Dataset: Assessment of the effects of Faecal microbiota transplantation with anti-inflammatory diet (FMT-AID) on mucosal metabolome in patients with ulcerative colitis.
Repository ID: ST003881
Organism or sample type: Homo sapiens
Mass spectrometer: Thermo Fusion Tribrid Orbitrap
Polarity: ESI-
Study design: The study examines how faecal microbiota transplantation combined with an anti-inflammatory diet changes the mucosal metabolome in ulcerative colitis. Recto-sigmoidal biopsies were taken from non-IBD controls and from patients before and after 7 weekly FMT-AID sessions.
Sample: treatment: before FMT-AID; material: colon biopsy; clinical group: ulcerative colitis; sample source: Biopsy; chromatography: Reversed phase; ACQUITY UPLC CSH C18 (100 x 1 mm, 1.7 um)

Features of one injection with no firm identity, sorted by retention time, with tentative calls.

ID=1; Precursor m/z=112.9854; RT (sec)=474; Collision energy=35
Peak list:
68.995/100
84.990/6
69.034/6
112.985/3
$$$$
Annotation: [M-H]- of C2HF3O2, probably Trifluoroacetic acid, O=C(O)C(F)(F)F. Confidence 0.81.
Fragment ions: m/z 112.985 precursor | m/z 84.990 CF3O- loss of CO | m/z 68.995 CF3- loss of CO2
Possible structures for C2HF3O2 [M-H]- (probability): Trifluoroacetic acid, O=C(O)C(F)(F)F (81%) | other (19%)

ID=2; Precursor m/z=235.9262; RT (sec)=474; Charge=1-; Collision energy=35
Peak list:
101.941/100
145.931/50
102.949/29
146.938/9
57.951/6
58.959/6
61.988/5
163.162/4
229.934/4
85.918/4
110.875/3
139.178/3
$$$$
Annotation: Reads as inorganic or metal-containing ion. Confidence 0.80.

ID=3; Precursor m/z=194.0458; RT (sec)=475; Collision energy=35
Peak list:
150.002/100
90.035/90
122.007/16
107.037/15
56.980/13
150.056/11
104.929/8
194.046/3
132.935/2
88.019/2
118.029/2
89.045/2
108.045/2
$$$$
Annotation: Composition C9H8NO4-; not identified further. The spectrum may be mixed.

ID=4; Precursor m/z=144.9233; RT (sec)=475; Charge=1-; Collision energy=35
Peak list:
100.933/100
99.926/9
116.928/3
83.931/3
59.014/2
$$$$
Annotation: Reads as inorganic or metal-containing ion. Confidence 0.80.

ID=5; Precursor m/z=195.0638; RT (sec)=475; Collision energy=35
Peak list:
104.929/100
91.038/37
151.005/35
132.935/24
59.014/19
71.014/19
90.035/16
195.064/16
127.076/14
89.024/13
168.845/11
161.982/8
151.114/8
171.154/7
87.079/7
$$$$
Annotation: Composition C8H12NaO4-; not identified further. This ion alone may not settle the call. Much of the strong signal is not assigned to this ion. The spectrum may be mixed.

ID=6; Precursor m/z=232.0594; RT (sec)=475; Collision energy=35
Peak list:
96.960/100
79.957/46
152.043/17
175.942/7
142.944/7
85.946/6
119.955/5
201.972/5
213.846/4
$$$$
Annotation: Reads as inorganic or metal-containing ion. Confidence 0.80.

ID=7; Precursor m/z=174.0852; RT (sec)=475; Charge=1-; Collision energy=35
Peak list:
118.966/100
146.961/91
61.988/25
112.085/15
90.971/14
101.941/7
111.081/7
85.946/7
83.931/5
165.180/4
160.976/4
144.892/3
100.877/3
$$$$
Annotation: Composition C8H13O4-; not identified further. What was isolated is the M+1 isotope of that ion.

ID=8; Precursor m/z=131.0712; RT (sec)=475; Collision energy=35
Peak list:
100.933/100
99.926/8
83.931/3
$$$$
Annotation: Reads as inorganic or metal-containing ion. Confidence 0.80. The spectrum may be mixed.

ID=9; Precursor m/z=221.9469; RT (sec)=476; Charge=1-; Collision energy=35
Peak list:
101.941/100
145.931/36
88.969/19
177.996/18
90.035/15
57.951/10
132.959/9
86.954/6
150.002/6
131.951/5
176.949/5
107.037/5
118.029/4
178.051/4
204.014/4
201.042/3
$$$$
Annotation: Reads as inorganic or metal-containing ion. Confidence 0.80.

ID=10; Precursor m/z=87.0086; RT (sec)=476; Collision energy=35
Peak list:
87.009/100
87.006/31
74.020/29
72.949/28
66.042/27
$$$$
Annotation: Composition C3H3O3-; not identified further. May be an in-source fragment.

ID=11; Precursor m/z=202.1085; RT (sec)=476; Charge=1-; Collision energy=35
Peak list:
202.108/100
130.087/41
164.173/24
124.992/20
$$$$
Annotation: Ion C9H16NO4-, likely [M-H]- of C9H17NO4; structure open. The spectrum may be mixed.

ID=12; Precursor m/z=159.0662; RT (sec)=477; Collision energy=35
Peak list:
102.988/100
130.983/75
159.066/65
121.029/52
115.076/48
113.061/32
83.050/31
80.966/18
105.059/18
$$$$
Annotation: Tentative composition C7H11O4-.

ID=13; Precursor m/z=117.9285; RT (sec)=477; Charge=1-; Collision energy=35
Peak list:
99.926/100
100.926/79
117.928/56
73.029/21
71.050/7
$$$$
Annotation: Reads as inorganic or metal-containing ion. Confidence 0.80.

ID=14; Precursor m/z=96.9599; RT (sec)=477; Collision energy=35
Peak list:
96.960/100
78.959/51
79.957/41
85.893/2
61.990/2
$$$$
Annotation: Reads as inorganic or metal-containing ion. Confidence 0.65.

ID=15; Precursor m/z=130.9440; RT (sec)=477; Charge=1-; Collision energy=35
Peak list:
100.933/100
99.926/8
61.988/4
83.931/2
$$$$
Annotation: Reads as inorganic or metal-containing ion. Confidence 0.80.
